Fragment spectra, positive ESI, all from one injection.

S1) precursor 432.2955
mz 62.0923 intensity 25
mz 67.9937 intensity 26
mz 74.0964 intensity 42 (C4H12N+)
mz 88.1120 intensity 100 (C5H14N+)
mz 111.0807 intensity 35 (C7H11O+)
mz 219.7830 intensity 25
mz 286.2177 intensity 29
Assignment: Tentative composition C22H42NO7+. A better scan would help confirm this. Confidence 0.78. The spectrum may be mixed. It comes off at 1702 s. Collision energy 30.

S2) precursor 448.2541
mz 56.0401 intensity 14
mz 88.1118 intensity 100 (C5H14N+)
mz 97.0643 intensity 23 (C6H9O+)
mz 99.0440 intensity 32 (C5H7O2+)
mz 101.0595 intensity 17 (C5H9O2+)
mz 121.1008 intensity 20 (C9H13+)
mz 169.0869 intensity 18
Assignment: Tentative composition C21H38NO9+. Confidence 0.57. The spectrum may be mixed. It comes off at 1702 s. Collision energy 30.

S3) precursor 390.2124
mz 88.1121 intensity 100
mz 91.9616 intensity 30
mz 97.0648 intensity 53 (C6H9O+)
mz 113.0608 intensity 36
mz 152.9136 intensity 33
Assignment: Tentative composition C18H32NO8+. A better scan would help confirm this. Confidence 0.80. The spectrum may be mixed. It comes off at 1702 s. Collision energy 30.

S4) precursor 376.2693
mz 74.0963 intensity 50 (C4H12N+)
mz 88.1122 intensity 100 (C5H14N+)
mz 95.0851 intensity 58 (C7H11+)
mz 97.0650 intensity 79 (C6H9O+)
mz 99.0441 intensity 92 (C5H7O2+)
mz 109.0648 intensity 46 (C7H9O+)
mz 115.0755 intensity 41 (C6H11O2+)
mz 117.0345 intensity 35
mz 123.0809 intensity 49 (C8H11O+)
mz 238.8611 intensity 38
Assignment: Tentative composition C19H38NO6+. Confidence 0.62. The spectrum may be mixed. It comes off at 1702 s. Collision energy 30.

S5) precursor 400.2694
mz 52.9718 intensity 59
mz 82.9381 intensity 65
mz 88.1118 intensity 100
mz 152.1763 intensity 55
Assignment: Tentative composition C21H38NO6+. Much of the strong signal is not assigned to this ion. The spectrum may be mixed. It comes off at 1703 s. Collision energy 30.

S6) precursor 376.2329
mz 59.0600 intensity 35
mz 88.1120 intensity 100 (C5H14N+)
mz 97.0649 intensity 59 (C6H9O+)
mz 97.9292 intensity 33
mz 99.0439 intensity 53 (C5H7O2+)
mz 113.0603 intensity 69 (C6H9O2+)
mz 177.0011 intensity 32
mz 267.1526 intensity 35
Assignment: Tentative composition C18H34NO7+. A better scan would help confirm this. Confidence 0.83. It comes off at 1703 s. Collision energy 30.

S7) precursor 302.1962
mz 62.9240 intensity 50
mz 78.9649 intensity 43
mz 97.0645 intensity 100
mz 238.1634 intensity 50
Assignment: Tentative composition C15H28NO5+. It comes off at 1703 s. Collision energy 30.

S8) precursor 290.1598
mz 127.0755 intensity 29 (C7H11O2+)
mz 129.0526 intensity 18
mz 167.1066 intensity 21 (C10H15O2+)
mz 169.0861 intensity 100 (C9H13O3+)
mz 227.1283 intensity 39 (C12H19O4+ (loss of CH5NO2))
mz 286.3556 intensity 18
Assignment: Ion C13H24NO6+, likely [M+NH4]+ of C13H20O6; structure open. Confidence 0.83. It comes off at 1703 s. Collision energy 30.

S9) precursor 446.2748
mz 55.0792 intensity 27
mz 74.0964 intensity 30 (C4H12N+)
mz 88.1121 intensity 100 (C5H14N+)
mz 98.1009 intensity 29
mz 99.0430 intensity 31 (C5H7O2+)
mz 102.1275 intensity 50 (C6H16N+)
mz 139.9778 intensity 28
Assignment: Tentative composition C22H40NO8+. A better scan would help confirm this. Confidence 0.83. The spectrum may be mixed. It comes off at 1703 s. Collision energy 30.

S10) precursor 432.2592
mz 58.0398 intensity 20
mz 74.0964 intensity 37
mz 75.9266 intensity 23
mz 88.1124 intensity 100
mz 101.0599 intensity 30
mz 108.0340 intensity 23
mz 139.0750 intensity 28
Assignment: Small ions: 139.0750 C8H11O2+, 101.0599 C5H9O2+, 88.1124 C5H14N+, 74.0964 C4H12N+. Formula: undetermined. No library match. The spectrum may be mixed. It comes off at 1703 s. Collision energy 30.

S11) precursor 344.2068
mz 74.0964 intensity 50 (C4H12N+)
mz 75.0229 intensity 45
mz 88.1121 intensity 100 (C5H14N+)
mz 95.0362 intensity 47 (C5H5NO+•)
Assignment: Tentative composition C17H30NO6+. A better scan would help confirm this. Confidence 0.84. The spectrum may be mixed. It comes off at 1704 s. Collision energy 30.

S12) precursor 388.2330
mz 88.1121 intensity 100 (C5H14N+)
mz 159.8940 intensity 20
mz 172.9370 intensity 16
mz 253.9043 intensity 16
Assignment: Tentative composition C19H34NO7+. A better scan would help confirm this. Confidence 0.83. The spectrum may be mixed. It comes off at 1704 s. Collision energy 30.

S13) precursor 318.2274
mz 97.0647 intensity 95 (C6H9O+)
mz 99.0438 intensity 100 (C5H7O2+)
mz 101.0594 intensity 54 (C5H9O2+)
mz 113.0601 intensity 44 (C6H9O2+)
mz 115.0752 intensity 82 (C6H11O2+)
mz 157.0859 intensity 89 (C8H13O3+)
mz 284.7339 intensity 36
Assignment: Tentative composition C16H32NO5+. Confidence 0.83. The spectrum may be mixed. It comes off at 1704 s. Collision energy 30.

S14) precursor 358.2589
mz 57.0475 intensity 31
mz 59.0604 intensity 50
mz 74.0965 intensity 45 (C4H12N+)
mz 88.1124 intensity 100 (C5H14N+)
mz 232.0661 intensity 30
mz 348.9686 intensity 34
Assignment: Tentative composition C19H36NO5+. A better scan would help confirm this. Confidence 0.84. The spectrum may be mixed. It comes off at 1704 s. Collision energy 30.

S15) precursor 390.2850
mz 88.1121 intensity 97 (C5H14N+)
mz 97.0640 intensity 55 (C6H9O+)
mz 99.0440 intensity 41 (C5H7O2+)
mz 113.0598 intensity 55 (C6H9O2+)
mz 149.0240 intensity 100 (C8H5O3+)
mz 169.0858 intensity 51 (C9H13O3+)
mz 332.8658 intensity 39
Assignment: Tentative composition C20H40NO6+. Confidence 0.55. The spectrum may be mixed. It comes off at 1704 s. Collision energy 30.

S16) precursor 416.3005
mz 74.0964 intensity 47 (C4H12N+)
mz 76.8755 intensity 33
mz 88.1118 intensity 100 (C5H14N+)
mz 157.1305 intensity 43
mz 346.0023 intensity 38
Assignment: Tentative composition C22H42NO6+. A better scan would help confirm this. Confidence 0.83. The spectrum may be mixed. It comes off at 1704 s. Collision energy 30.

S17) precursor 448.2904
mz 88.1119 intensity 100 (C5H14N+)
mz 97.0656 intensity 21 (C6H9O+)
mz 99.0444 intensity 24 (C5H7O2+)
mz 113.0612 intensity 16
Assignment: Tentative composition C22H42NO8+. Confidence 0.51. It comes off at 1705 s. Collision energy 30.

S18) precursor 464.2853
mz 88.1123 intensity 61
mz 97.0650 intensity 100 (C6H9O+)
mz 113.0596 intensity 64 (C6H9O2+)
mz 115.0759 intensity 70 (C6H11O2+)
mz 123.0798 intensity 59 (C8H11O+)
mz 147.8950 intensity 64
Assignment: Tentative composition C22H42NO9+. A better scan would help confirm this. Confidence 0.74. It comes off at 1705 s. Collision energy 30.

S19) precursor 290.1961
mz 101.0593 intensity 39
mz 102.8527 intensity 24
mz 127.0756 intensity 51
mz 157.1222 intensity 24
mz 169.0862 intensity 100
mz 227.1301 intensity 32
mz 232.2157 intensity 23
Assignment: Ion C14H28NO5+, likely [M+NH4]+ of C14H24O5; structure open. Much of the strong signal is not assigned to this ion. The spectrum may be mixed. It comes off at 1705 s. Collision energy 30.

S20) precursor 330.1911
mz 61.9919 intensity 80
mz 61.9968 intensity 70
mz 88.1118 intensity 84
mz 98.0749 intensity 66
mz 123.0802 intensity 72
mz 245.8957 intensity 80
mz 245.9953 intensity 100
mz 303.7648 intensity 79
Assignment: Tentative composition C16H28NO6+. A better scan would help confirm this. Much of the strong signal is not assigned to this ion. The spectrum may be mixed. It comes off at 1705 s. Collision energy 30.

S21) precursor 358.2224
mz 54.9199 intensity 37
mz 74.0962 intensity 42 (C4H12N+)
mz 88.1121 intensity 100 (C5H14N+)
mz 102.1278 intensity 38 (C6H16N+)
mz 220.2318 intensity 34
mz 221.2564 intensity 36
mz 335.7110 intensity 33
Assignment: Tentative composition C18H32NO6+. A better scan would help confirm this. Confidence 0.83. The spectrum may be mixed. It comes off at 1705 s. Collision energy 30.

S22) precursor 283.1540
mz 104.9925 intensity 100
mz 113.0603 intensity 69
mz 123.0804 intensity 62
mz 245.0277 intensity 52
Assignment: Ion formula C15H23O5+; adduct and structure open. May be an in-source fragment. Much of the strong signal is not assigned to this ion. The spectrum may be mixed. It comes off at 1705 s. Collision energy 30.

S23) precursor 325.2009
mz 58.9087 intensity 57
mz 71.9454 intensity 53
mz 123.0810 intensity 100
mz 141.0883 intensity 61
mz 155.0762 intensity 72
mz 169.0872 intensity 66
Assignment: Ion formula C18H29O5+; adduct and structure open. A better scan would help confirm this. Much of the strong signal is not assigned to this ion. It comes off at 1705 s. Collision energy 30.

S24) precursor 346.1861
mz 60.0809 intensity 74 (C3H10N+)
mz 74.0960 intensity 78 (C4H12N+)
mz 88.1116 intensity 74 (C5H14N+)
mz 99.0441 intensity 75 (C5H7O2+)
mz 113.0594 intensity 100 (C6H9O2+)
mz 123.0807 intensity 63 (C8H11O+)
Assignment: Tentative composition C16H28NO7+. A better scan would help confirm this. Confidence 0.86. The spectrum may be mixed. It comes off at 1705 s. Collision energy 30.

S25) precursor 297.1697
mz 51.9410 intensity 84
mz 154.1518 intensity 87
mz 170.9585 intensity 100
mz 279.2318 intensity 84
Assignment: Tentative composition C16H25O5+. Another ion of the same compound would help confirm this. Much of the strong signal is not assigned to this ion. The spectrum may be mixed. It comes off at 1705 s. Collision energy 30.

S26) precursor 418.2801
mz 74.0961 intensity 44 (C4H12N+)
mz 88.1121 intensity 100 (C5H14N+)
mz 99.0442 intensity 47 (C5H7O2+)
mz 123.0810 intensity 48 (C8H11O+)
mz 214.1493 intensity 41
mz 252.8582 intensity 35
mz 304.1929 intensity 41
Assignment: Tentative composition C21H40NO7+. A better scan would help confirm this. Confidence 0.88. The spectrum may be mixed. It comes off at 1706 s. Collision energy 30.

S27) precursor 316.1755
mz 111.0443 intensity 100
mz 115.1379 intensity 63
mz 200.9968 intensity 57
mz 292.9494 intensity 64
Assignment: Tentative composition C15H26NO6+. A better scan would help confirm this. Much of the strong signal is not assigned to this ion. The spectrum may be mixed. It comes off at 1706 s. Collision energy 30.

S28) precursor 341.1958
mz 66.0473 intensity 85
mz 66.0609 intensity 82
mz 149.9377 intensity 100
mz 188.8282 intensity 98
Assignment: Tentative composition C18H29O6+. A better scan would help confirm this. Much of the strong signal is not assigned to this ion. The spectrum may be mixed. It comes off at 1707 s. Collision energy 30.

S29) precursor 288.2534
mz 88.0759 intensity 36 (C4H10NO+)
mz 88.9614 intensity 23
mz 97.0648 intensity 39 (C6H9O+)
mz 106.0864 intensity 100 (C4H12NO2+)
mz 227.2006 intensity 31 (C14H27O2+ (loss of C2H7NO))
Assignment: Tentatively Lauryl diethanolamide, CCCCCCCCCCCC(=O)N(CCO)CCO or a related isomer (C16H33NO3, [M+H]+). Confidence 0.67. The spectrum may be mixed. It comes off at 1707 s. Collision energy 30.
Ranked candidates for C16H33NO3 [M+H]+: 0.32 Lauryl diethanolamide, CCCCCCCCCCCC(=O)N(CCO)CCO | 0.68 not listed

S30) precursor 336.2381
mz 97.0651 intensity 46 (C6H9O+)
mz 101.0595 intensity 89 (C5H9O2+)
mz 115.0752 intensity 100 (C6H11O2+)
mz 123.0802 intensity 89 (C8H11O+)
Assignment: Tentative composition C16H34NO6+. Confidence 0.88. The spectrum may be mixed. It comes off at 1707 s. Collision energy 30.

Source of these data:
Species: Caenorhabditis elegans
Mass spectrometer: Thermo Orbitrap ID-X Tribrid
Run details: genotype: osm-8(dr170) ptr-23(dr180) double mutant; material: whole worms (day 1 adults); method: positive mode lipidomics, C18; medium: NGM plates with OP50, 51 mM NaCl; time: day 1 adult; sample source: C.Elegans tissue
Data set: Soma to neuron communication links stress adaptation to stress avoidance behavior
